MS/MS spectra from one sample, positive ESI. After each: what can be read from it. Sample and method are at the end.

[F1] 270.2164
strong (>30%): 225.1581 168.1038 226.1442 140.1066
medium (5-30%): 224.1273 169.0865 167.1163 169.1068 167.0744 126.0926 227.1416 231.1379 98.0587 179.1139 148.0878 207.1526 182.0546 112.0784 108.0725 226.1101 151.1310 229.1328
Composition C14H28N3O2+; not identified further. This scan alone may not settle the call. Some main peaks are unassigned, so the spectrum may be mixed. Eluted at 651 s.

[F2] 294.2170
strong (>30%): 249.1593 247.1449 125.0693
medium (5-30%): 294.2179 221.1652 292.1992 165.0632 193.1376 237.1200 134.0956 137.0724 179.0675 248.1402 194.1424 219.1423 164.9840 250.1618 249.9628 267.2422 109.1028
Neutral losses: C2H7N to 249.1593. Low-mass fragments fit 134.0956 C9H12N+. Eluted at 709 s.

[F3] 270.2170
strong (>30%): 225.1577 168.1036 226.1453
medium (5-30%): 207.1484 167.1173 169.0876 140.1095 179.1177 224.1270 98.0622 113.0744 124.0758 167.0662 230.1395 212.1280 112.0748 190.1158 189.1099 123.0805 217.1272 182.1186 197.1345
Tentative composition C14H28N3O2+. This scan alone may not settle the call. Some main peaks are unassigned, so the spectrum may be mixed. Eluted at 682 s.

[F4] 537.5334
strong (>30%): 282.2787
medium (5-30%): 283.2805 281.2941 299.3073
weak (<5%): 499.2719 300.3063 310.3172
Tentative composition C34H69N2O2+. This scan alone may not settle the call. Estimated probability 0.61. Eluted at 660 s.
Possible structures for C34H68N2O2 [M+H]+ (probability): 38% N-[2-(hexadecanoylamino)ethyl]hexadecanamide, CCCCCCCCCCCCCCCC(=O)NCCNC(=O)CCCCCCCCCCCCCCC | 62% something else
Peak formulas, by exact mass: 281.2941 C18H37N2+ | 282.2787 C18H36NO+

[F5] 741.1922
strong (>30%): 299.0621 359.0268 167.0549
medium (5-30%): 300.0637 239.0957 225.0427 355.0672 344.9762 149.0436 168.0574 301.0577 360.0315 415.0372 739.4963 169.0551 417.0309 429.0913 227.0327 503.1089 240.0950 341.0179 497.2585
Reads as siloxane background ion. Estimated probability 0.95. Eluted at 663 s.

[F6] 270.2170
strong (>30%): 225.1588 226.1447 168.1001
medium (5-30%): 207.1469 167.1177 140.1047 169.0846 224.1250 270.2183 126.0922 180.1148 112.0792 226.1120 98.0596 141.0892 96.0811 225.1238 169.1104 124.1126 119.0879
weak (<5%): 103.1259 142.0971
Tentative composition C14H28N3O2+. Some main peaks are unassigned, so the spectrum may be mixed. Eluted at 746 s.

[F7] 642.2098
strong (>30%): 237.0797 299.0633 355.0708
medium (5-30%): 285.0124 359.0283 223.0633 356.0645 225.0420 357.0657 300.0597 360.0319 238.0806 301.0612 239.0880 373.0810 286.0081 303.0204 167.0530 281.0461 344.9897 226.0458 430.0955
Reads as siloxane background ion. Estimated probability 0.95. Eluted at 653 s.

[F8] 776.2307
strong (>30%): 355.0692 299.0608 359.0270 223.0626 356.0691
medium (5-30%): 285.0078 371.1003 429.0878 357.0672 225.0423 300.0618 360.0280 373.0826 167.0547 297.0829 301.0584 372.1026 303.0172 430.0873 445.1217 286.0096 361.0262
Reads as siloxane background ion. Estimated probability 0.95. Eluted at 663 s.

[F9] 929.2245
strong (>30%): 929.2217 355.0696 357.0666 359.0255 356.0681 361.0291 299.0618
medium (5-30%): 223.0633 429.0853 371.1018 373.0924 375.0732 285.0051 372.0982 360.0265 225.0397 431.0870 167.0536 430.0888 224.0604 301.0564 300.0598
Reads as siloxane background ion. Estimated probability 0.95. Eluted at 743 s.

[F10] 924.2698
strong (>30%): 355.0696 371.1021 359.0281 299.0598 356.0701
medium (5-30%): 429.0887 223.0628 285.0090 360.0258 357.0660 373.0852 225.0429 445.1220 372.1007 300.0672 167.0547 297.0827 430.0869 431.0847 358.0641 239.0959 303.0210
Reads as siloxane background ion. Estimated probability 0.95. Eluted at 738 s.

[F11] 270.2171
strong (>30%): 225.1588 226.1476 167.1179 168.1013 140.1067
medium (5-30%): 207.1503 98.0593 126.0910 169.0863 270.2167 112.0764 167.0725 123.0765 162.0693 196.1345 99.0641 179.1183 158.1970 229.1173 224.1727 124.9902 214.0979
Tentative composition C14H28N3O2+. Estimated probability 0.86. Eluted at 715 s.
Peak formulas, by exact mass: 98.0593 C5H8NO+ | 112.0764 C6H10NO+ | 126.0910 C7H12NO+ | 140.1067 C8H14NO+ | 167.1179 C9H15N2O+ | 168.1013 C9H14NO2+ | 225.1588 C12H21N2O2+ (C2H7N lost) | 270.2167 C14H28N3O2+ (precursor)

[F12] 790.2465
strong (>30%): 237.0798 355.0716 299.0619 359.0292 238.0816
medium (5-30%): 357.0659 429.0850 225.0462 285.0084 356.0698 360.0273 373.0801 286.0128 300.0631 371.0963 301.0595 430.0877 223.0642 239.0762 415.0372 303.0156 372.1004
Reads as siloxane background ion. Estimated probability 0.95. Eluted at 725 s.

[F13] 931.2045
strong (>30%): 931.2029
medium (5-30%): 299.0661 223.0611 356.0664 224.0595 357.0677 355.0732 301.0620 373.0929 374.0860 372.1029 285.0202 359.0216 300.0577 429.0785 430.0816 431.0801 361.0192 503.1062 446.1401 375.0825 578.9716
Reads as siloxane background ion. This scan alone may not settle the call. Estimated probability 0.93. Eluted at 669 s.

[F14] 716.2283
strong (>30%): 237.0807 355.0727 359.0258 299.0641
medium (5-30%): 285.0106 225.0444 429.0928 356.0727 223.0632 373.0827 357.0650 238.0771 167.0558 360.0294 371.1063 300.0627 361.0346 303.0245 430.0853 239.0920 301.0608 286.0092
Reads as siloxane background ion. Estimated probability 0.95. Eluted at 686 s.

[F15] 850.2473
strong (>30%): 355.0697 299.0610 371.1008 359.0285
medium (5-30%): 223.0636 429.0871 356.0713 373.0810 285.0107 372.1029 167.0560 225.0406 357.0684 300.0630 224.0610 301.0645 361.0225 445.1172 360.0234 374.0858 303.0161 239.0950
Reads as siloxane background ion. Estimated probability 0.95. Eluted at 695 s.

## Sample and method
MS platform: maXis
Study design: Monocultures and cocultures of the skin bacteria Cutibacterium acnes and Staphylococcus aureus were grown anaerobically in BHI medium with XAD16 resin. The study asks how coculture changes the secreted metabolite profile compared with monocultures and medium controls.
Run details: method: C18 reversed phase, maXis Q-TOF, ESI positive; run type: blank
Data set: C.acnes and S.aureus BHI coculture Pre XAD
